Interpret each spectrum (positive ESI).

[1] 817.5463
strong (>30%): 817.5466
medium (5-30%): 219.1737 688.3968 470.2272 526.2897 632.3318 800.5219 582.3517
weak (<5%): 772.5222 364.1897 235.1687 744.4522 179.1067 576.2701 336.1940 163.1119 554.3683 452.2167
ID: Ion formula probably C48H73N4O7+. (p = 0.59). tR 356 s.
Peak assignments: 163.1119: C11H15O+; 179.1067: C11H15O2+; 219.1737: C15H23O+; 235.1687: C15H23O2+; 452.2167: C25H30N3O5+; 470.2272: C25H32N3O6+; 526.2897: C29H40N3O6+; 576.2701: C32H38N3O7+; 582.3517: C33H48N3O6+; 632.3318: C36H46N3O7+; 688.3968: C40H54N3O7+; 772.5222: C47H70N3O6+ loss of CH3NO; 800.5219: C48H70N3O7+ loss of NH3; 817.5466: precursor

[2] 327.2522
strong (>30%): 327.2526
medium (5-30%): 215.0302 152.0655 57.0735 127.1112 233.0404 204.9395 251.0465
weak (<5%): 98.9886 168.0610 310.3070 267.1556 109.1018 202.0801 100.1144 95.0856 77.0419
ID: Ion formula probably C19H35O4+. This scan alone may not settle the call. tR 177 s.

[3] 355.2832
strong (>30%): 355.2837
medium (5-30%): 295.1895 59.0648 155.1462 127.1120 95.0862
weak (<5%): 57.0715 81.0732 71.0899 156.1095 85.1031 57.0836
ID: Ion formula probably C21H39O4+. This scan alone may not settle the call. tR 213 s.

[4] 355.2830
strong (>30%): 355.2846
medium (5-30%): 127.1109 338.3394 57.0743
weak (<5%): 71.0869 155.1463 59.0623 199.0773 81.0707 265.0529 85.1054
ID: Ion formula probably C21H39O4+. Possibly formed in the source. tR 360 s.

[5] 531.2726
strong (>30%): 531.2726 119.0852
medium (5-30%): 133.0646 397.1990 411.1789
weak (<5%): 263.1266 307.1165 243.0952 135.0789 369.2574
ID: Ion formula probably C33H39O6+. This ion alone may not settle the call. (p = 0.78). tR 213 s.
Peak assignments: 119.0852: C9H11+; 133.0646: C9H9O+; 263.1266: C15H19O4+; 307.1165: C16H19O6+; 369.2574: C28H33+; 397.1990: C24H29O5+; 411.1789: C24H27O6+; 531.2726: precursor

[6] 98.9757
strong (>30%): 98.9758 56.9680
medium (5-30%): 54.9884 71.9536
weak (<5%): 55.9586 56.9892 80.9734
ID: Reads as inorganic or metal-containing ion. (p = 0.80). tR 1102 s.

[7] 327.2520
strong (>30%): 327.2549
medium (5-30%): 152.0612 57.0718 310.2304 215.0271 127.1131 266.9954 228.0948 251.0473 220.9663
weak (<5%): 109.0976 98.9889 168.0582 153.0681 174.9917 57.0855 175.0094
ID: Ion formula probably C19H35O4+. This scan alone may not settle the call. tR 360 s.

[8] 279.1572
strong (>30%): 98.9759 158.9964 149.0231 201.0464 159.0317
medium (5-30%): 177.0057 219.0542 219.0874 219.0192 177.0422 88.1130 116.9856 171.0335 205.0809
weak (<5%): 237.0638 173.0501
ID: Probably not a sample metabolite as such: calcium adduct ion, CaC10H27N2O4+. (p = 0.73). tR 393 s.

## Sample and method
Species: Homo sapiens
Run details: method: positive mode; clinical group: retinal detachment; material: vitreous body
Dataset: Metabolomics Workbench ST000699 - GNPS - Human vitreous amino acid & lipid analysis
